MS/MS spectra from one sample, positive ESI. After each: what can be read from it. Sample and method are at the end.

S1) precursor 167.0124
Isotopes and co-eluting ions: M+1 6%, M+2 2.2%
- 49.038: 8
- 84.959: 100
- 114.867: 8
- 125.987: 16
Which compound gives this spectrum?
Reads as inorganic or metal-containing ion. (p = 0.65). Retention 15.0 min. CE 50.

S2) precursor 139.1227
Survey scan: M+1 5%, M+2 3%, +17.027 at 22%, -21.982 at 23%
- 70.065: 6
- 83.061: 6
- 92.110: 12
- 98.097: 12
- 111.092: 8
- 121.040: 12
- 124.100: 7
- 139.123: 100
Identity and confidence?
Ion formula C8H15N2+; adduct and structure open. (p = 0.99). Retention 15.1 min. CE 50.
Fragment ions: m/z 70.065 C4H8N+ (C4H7N lost); m/z 83.061 C4H7N2+ (C4H8 lost); m/z 98.097 C6H12N+ (C2H3N lost); m/z 111.092 C6H11N2+ (C2H4 lost); m/z 139.123 C8H15N2+ precursor

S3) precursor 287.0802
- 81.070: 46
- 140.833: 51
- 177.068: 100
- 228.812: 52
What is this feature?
Likely CCC1(COP(C)(=O)OC)COP(C)(=O)OC1 (C9H20O6P2, [M+H]+). (p = 0.71). Retention 15.1 min. CE 50.
Fragment ions: m/z 81.070 C6H9+; m/z 177.068 C7H14O3P+
Chance of each structure for C9H20O6P2 [M+H]+: CCC1(COP(C)(=O)OC)COP(C)(=O)OC1 (0.71); other (0.29)

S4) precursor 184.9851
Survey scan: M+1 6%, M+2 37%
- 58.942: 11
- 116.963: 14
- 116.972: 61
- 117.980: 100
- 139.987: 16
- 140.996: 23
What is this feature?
Reads as inorganic or metal-containing ion. (p = 0.80). Retention 15.1 min. CE 50.

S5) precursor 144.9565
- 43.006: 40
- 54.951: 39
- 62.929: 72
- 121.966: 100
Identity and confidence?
Reads as inorganic or metal-containing ion. (p = 0.65). Retention 15.1 min. CE 50.

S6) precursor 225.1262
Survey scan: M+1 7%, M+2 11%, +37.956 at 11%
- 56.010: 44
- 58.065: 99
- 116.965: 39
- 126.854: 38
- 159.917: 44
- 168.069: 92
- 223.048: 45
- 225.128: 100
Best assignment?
Ion formula probably C8H21N2O3S+. This scan alone may not settle the call. Retention 15.1 min. CE 50.

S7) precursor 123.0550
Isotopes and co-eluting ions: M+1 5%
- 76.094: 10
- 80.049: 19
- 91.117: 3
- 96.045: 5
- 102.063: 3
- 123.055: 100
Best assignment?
[M+H]+ of C6H6N2O; a weak lead is Isonicotinamide, NC(=O)c1ccncc1 or something close to it. (p = 0.53). Retention 15.1 min. CE 50.
Fragment ions: m/z 80.049 C5H6N+ (HNCO lost); m/z 96.045 C5H6NO+ (HCN lost); m/z 123.055 C6H7N2O+ precursor
Chance of each structure for C6H6N2O [M+H]+: Nicotinamide, NC(=O)c1cccnc1 (0.30); Isonicotinamide, NC(=O)c1ccncc1 (0.30); other (0.40)

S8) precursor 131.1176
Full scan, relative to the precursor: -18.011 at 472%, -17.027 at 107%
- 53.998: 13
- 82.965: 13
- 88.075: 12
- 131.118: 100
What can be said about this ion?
Likely formula C6H14N2O ([M+H]+, ion C6H15N2O+). Retention 15.1 min. CE 50.

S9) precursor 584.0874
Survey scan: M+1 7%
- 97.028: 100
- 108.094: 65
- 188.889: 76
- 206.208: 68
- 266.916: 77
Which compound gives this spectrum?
Ion formula probably C15H28N3O17P2+. This scan alone may not settle the call. (p = 0.85). Retention 15.1 min. CE 50.
Fragment ions: m/z 97.028 C5H5O2+
Chance of each structure for C15H24N2O17P2 [M+NH4]+: O=c1ccn(C2OC(COP(=O)(O)OP(=O)(O)OC3OC(C(O)CO)C(O)C3O)C(O)C2O)c(=O)[nH]1 (0.11); Uridine diphosphate glucose, O=c1nc(O)ccn1C1OC(COP(=O)(O)OP(=O)(O)OC2OC(CO)C(O)C(O)C2O)C(O)C1O (0.04); O=c1ccn(C2OC(COP(=O)(O)OP(=O)(O)OCC3(O)OC(CO)C(O)C3O)C(O)C2O)c(=O)[nH]1 (0.04); O=c1ccn(C2OC(COP(=O)(OC3OC(CO)C(O)C(O)C3O)OP(=O)(O)O)C(O)C2O)c(=O)[nH]1 (0.03); other (0.78)

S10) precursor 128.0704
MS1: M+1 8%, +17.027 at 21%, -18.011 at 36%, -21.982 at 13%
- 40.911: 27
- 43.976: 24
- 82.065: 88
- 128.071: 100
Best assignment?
Likely formula C6H9NO2 ([M+H]+, ion C6H10NO2+). Class: Carboxylic acids and derivatives. (p = 0.72). Retention 15.1 min. CE 50.
Fragment ions: m/z 82.065 C5H8N+ (CH2O2 lost); m/z 128.071 C6H10NO2+ precursor
Chance of each structure for C6H9NO2 [M+H]+: 2,3,4,5-tetrahydropyridine-2-carboxylic acid, O=C(O)C1CCCC=N1 (0.11); 4-Methylene-proline, C=C1CNC(C(=O)O)C1 (0.03); other (0.86)

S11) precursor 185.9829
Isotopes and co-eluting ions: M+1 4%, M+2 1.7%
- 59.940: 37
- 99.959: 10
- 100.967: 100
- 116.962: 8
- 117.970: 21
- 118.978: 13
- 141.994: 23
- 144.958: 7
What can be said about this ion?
Reads as inorganic or metal-containing ion. (p = 0.80). Retention 15.1 min. CE 50.

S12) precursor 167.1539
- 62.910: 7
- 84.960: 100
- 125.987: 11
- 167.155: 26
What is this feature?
Ion formula probably C10H19N2+. Some main peaks are unassigned, so the spectrum may be mixed. The spectrum may be mixed. Retention 15.1 min. CE 50.

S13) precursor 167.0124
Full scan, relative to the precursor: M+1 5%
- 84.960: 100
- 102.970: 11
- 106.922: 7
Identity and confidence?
Reads as calcium adduct ion (CaC5H7N2O2+). This scan alone may not settle the call. (p = 0.87). Retention 15.1 min. CE 50.

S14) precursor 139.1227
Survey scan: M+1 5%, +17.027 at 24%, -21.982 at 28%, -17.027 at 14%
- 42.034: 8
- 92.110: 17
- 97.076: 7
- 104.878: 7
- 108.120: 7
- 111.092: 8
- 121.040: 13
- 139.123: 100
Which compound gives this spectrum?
Ion formula C8H15N2+; adduct and structure open. This scan alone may not settle the call. Retention 15.1 min. CE 50.

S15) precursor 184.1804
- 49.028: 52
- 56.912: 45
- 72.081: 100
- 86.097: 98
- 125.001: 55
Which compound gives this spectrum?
Likely formula C10H21N3 ([M+H]+, ion C10H22N3+). (p = 0.78) The spectrum may be mixed. Retention 15.1 min. CE 50.
Fragment ions: m/z 72.081 C4H10N+; m/z 86.097 C5H12N+ (C5H10N2 lost)
Chance of each structure for C10H21N3 [M+H]+: N,N-diethyl-2-(propyliminomethylideneamino)ethanamine, CCCN=C=NCCN(CC)CC (0.10); other (0.90)

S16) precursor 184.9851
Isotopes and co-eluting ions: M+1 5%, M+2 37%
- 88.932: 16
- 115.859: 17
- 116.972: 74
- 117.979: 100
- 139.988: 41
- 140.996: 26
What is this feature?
Reads as inorganic or metal-containing ion. (p = 0.80). Retention 15.1 min. CE 50.

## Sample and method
Sample origin: Homo sapiens (uninfected)
MS platform: Thermo Orbitrap Exploris 240
Time: 8 h
Health: uninfected
Dose: 41 µM
Material: red blood cells
Run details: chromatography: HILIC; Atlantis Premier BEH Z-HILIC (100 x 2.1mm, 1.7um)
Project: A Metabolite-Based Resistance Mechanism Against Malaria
